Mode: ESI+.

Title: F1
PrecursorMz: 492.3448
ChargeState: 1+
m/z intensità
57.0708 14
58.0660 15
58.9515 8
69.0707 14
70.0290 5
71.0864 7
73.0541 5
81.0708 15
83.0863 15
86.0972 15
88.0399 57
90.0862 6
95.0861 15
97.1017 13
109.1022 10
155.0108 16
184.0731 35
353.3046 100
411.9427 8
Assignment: Low-mass fragments fit 109.1022 C8H13+, 97.1017 C7H13+, 95.0861 C7H11+, 88.0399 C3H6NO2+, 86.0972 C5H12N+, 83.0863 C6H11+, 81.0708 C6H9+, 71.0864 C5H11+, 70.0290 C3H4NO+, 69.0707 C5H9+. No confident formula. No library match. RT 1030 s.

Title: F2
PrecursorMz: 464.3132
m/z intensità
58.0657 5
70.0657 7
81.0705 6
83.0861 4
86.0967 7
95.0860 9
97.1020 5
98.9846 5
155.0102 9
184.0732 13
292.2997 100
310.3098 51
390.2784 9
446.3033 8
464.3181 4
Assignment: The ion is C23H47NO6P+. RT 1031 s.

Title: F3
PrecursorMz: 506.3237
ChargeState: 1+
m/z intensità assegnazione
67.0550 7 C5H7+
69.0705 11 C5H9+
81.0704 13 C6H9+
83.0861 13 C6H11+
86.0970 13 C5H12N+
95.0860 17 C7H11+
97.1015 9 C7H13+
104.1073 100 C5H14NO+
109.1014 10 C8H13+
121.1018 6 C9H13+
123.1177 4 C9H15+
125.0004 5 C2H6O4P+
184.0733 28 C5H15NO4P+
265.2533 4 C18H33O+
367.2834 77
Assignment: Best ion formula, uncertain: C25H49NO7P+. Class: Glycerophospholipids. RT 1037 s.

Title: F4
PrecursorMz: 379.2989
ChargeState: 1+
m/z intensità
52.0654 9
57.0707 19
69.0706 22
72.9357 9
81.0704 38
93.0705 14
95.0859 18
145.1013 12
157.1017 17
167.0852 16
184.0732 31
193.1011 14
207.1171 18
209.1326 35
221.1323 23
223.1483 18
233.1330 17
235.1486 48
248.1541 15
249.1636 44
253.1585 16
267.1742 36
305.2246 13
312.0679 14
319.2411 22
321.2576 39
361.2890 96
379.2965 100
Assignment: Losses from the precursor: H2O to 361.2890. Low-mass fragments fit 157.1017 C12H13+, 145.1013 C11H13+, 95.0859 C7H11+, 93.0705 C7H9+, 81.0704 C6H9+, 69.0706 C5H9+, 57.0707 C4H9+. No confident formula. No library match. RT 1045 s.

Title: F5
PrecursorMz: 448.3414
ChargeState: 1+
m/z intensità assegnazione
51.9185 4
56.0504 6 C3H6N+
69.0708 14 C5H9+
74.0196 5
81.0706 19 C6H9+
95.0865 7 C7H11+
102.0552 52 C4H8NO2+
137.1328 7 C10H17+
152.0569 10
166.0726 16
184.0735 26 C9H12O4+•
184.0977 13 C9H14NO3+
224.1290 11 C12H18NO3+
389.6519 5
430.3310 100
448.3389 15 C27H46NO4+ precursor
Assignment: Best ion formula, uncertain: C27H46NO4+. RT 1062 s.

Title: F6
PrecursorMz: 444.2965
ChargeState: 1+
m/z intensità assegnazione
81.0705 4 C6H9+
152.0568 100 C4H10NO5+
184.0735 15 C9H12O4+•
444.2963 75 C23H42NO7+ precursor
Assignment: Best ion formula, uncertain: C23H42NO7+. This spectrum alone may not be enough to confirm it. RT 1064 s.

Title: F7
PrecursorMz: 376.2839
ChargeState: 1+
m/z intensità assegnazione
57.0708 8 C4H9+
65.0531 6
89.8838 6
90.0555 100 C3H8NO2+
119.0857 9 C9H11+
121.1010 12 C9H13+
133.1013 10 C10H13+
163.1479 13 C12H19+
175.1484 10 C13H19+
184.0744 7
203.1787 7
255.2568 9
274.2164 8
287.2369 37
293.1848 18
302.1871 21
Assignment: C23H38NO3+; most likely C23H37NO3 as [M+H]+. No structure assigned. RT 1071 s.

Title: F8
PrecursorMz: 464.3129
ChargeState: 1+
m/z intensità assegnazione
57.0706 12 C4H9+
71.0862 13 C5H11+
81.0704 9 C6H9+
83.0861 6 C6H11+
85.1018 10 C6H13+
86.0973 7 C5H12N+
95.0859 12 C7H11+
97.1016 15 C7H13+
98.9844 4 H4O4P+
109.1015 12 C8H13+
111.1176 9 C8H15+
123.1171 8 C9H15+
155.0105 100 C3H8O5P+
180.0424 5 C5H11NO4P+
184.0740 9 C5H15NO4P+
310.3107 54 C20H40NO+ (C3H7O5P lost)
341.3076 6 C21H41O3+ (C2H6NO3P lost)
359.9271 5
Assignment: C23H47NO6P+; most likely C23H46NO6P as [M+H]+. No structure assigned. Class: Glycerophospholipids. RT 1082 s.

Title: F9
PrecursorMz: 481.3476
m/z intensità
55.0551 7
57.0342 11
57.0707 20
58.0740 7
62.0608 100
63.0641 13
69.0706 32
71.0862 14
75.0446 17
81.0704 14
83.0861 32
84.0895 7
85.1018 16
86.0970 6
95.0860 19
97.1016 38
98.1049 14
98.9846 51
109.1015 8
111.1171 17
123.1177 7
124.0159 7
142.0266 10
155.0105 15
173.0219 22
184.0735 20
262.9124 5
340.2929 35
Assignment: Low-mass fragments fit 123.1177 C9H15+, 111.1171 C8H15+, 109.1015 C8H13+, 97.1016 C7H13+, 95.0860 C7H11+, 86.0970 C5H12N+, 85.1018 C6H13+, 83.0861 C6H11+, 81.0704 C6H9+, 75.0446 C3H7O2+, 71.0862 C5H11+, 69.0706 C5H9+, 62.0608 C2H8NO+, 57.0707 C4H9+, 57.0342 C3H5O+, 55.0551 C4H7+. No confident formula. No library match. RT 1087 s.

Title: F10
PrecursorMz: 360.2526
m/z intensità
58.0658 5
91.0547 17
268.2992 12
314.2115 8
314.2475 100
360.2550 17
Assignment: Losses from the precursor: CH2O2 to 314.2475. Low-mass fragments fit 91.0547 C7H7+. No confident formula. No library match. RT 1091 s.

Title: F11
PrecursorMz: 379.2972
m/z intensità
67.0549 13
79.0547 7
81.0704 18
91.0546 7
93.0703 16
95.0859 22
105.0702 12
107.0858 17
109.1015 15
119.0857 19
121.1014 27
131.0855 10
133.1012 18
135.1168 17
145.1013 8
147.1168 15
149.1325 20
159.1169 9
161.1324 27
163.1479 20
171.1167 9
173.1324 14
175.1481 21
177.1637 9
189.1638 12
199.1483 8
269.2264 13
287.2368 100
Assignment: Low-mass fragments fit 159.1169 C12H15+, 149.1325 C11H17+, 147.1168 C11H15+, 145.1013 C11H13+, 135.1168 C10H15+, 133.1012 C10H13+, 131.0855 C10H11+, 121.1014 C9H13+, 119.0857 C9H11+, 109.1015 C8H13+, 107.0858 C8H11+, 105.0702 C8H9+, 95.0859 C7H11+, 93.0703 C7H9+, 91.0546 C7H7+, 81.0704 C6H9+, 79.0547 C6H7+, 67.0549 C5H7+. No confident formula. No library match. RT 1098 s.

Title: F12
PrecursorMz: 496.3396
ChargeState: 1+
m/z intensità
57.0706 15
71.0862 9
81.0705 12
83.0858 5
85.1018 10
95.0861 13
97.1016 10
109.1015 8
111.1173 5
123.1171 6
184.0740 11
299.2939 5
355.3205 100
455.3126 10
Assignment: The ion is C24H51NO7P+. RT 1100 s.

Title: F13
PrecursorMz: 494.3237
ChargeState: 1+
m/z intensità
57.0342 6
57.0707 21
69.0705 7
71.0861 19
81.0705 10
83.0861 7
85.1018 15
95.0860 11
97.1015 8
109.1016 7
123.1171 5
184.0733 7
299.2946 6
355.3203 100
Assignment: Best ion formula, uncertain: C24H49NO7P+. RT 1111 s.

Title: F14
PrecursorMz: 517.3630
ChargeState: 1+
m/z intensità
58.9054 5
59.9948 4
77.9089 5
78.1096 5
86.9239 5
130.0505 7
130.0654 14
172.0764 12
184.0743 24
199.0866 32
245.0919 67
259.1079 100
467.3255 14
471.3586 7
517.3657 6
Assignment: Low-mass fragments fit 130.0654 C9H8N+, 130.0505 C5H8NO3+. No confident formula. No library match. RT 1127 s.

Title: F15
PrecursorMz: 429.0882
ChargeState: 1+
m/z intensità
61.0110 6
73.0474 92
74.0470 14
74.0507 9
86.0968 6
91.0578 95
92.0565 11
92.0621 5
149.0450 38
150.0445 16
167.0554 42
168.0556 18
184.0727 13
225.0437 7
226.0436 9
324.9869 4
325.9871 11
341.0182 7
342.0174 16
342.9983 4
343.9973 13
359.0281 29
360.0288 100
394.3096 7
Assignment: Low-mass fragments fit 149.0450 C5H9O5+, 86.0968 C5H12N+. No confident formula. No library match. RT 1128 s.

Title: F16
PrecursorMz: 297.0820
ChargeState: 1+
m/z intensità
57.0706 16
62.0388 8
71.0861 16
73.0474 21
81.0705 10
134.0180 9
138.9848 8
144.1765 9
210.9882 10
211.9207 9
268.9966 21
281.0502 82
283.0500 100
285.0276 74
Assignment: Reads as iron adduct ion (FeC10H25O4S+). RT 1128 s.

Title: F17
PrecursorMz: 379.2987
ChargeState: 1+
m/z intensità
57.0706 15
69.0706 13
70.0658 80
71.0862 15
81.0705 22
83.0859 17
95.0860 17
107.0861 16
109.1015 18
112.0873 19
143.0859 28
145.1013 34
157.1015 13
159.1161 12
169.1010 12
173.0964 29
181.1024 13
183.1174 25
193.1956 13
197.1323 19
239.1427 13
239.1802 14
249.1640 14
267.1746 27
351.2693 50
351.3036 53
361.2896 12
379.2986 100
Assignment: Losses from the precursor: H2O to 361.2896, C2H4 to 351.2693. Low-mass fragments fit 157.1015 C12H13+, 145.1013 C11H13+, 143.0859 C11H11+, 112.0873 C5H10N3+, 109.1015 C8H13+, 107.0861 C8H11+, 95.0860 C7H11+, 83.0859 C6H11+, 81.0705 C6H9+, 71.0862 C5H11+, 70.0658 C4H8N+, 69.0706 C5H9+, 57.0706 C4H9+. No confident formula. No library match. RT 1131 s.

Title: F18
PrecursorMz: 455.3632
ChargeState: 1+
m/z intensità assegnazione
57.0706 3 C4H9+
58.0226 2
81.0706 3 C6H9+
96.0607 3
97.1015 5 C7H13+
158.0603 3 C10H8NO+
158.0963 15 C11H12N+
184.0744 8
187.0875 3 C11H11N2O+
216.1021 3 C13H14NO2+
217.0970 5
244.0774 3
252.2688 7 C17H34N+
266.2842 42 C18H36N+ (C11H11NO2 lost)
278.1396 3
380.2970 6 C26H38NO+ (C3H9NO lost)
381.3271 15 C26H41N2+ (C3H6O2 lost)
423.3369 35
455.3632 100 C29H47N2O2+ precursor
Assignment: Best ion formula, uncertain: C29H47N2O2+. RT 1154 s.

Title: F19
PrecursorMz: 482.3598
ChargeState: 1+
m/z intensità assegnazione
57.0342 18 C3H5O+
57.0707 35 C4H9+
58.0740 8
62.0608 100 C2H8NO+
63.0641 9
71.0861 21 C5H11+
72.0896 12
75.0447 76 C3H7O2+
76.0478 6
85.0288 11 C4H5O2+
85.1018 21 C6H13+
97.1014 5 C7H13+
98.9846 28 H4O4P+
99.1165 6 C7H15+
142.0264 7 C2H9NO4P+
155.0105 12 C3H8O5P+
173.0209 9 C3H10O6P+
184.0737 17 C5H15NO4P+
298.0157 5
Assignment: Likely the lipid LPE O-19:0 (C24H52NO6P, [M+H]+). RT 1157 s.

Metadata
Organism or sample type: Caenorhabditis elegans
Mass spectrometer: Q Exactive HF
Study design: Comparative metabolomics of C. elegans mutants lacking lysosome-related organelles (glo-1) or carboxylesterases (cest genes) against wild type, to find which modular ascarosides and glucosides depend on them. Worm body (endo) and spent medium (exo) extracts were analysed.
This injection: material: worm body (endo-metabolome); method: MS2 acquisition: inc1; genotype: wild type (N2)
Study: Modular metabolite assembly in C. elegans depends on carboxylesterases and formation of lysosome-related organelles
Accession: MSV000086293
